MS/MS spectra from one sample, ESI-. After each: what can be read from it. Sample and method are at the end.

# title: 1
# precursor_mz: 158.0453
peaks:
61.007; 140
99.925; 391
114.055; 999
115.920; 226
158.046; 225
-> Ion formula probably C6H8NO4-. Possibly formed in the source. RT = 2.0 min CE 57.
Peak assignments: 114.055 C5H8NO2- (loss of CO2); 158.046 C6H8NO4- precursor

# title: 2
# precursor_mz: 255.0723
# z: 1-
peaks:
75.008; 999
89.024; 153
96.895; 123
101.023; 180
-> Ion formula probably C8H15O9-. RT = 2.0 min CE 57.
Peak assignments: 75.008 C2H3O3-; 89.024 C3H5O3-; 101.023 C4H5O3-

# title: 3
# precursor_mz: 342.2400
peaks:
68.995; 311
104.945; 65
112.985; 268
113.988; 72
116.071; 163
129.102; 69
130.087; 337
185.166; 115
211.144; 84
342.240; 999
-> Composition C17H32N3O4-; not identified further. RT = 2.0 min CE 57.

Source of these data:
Acquired on: Thermo Q Exactive HF hybrid Orbitrap
Treatment: Desipraminehydrochloride
Dose: 20 µM
Run type: medium control
Material: bacterial growth medium
Medium: Brain Heart Infusion
Run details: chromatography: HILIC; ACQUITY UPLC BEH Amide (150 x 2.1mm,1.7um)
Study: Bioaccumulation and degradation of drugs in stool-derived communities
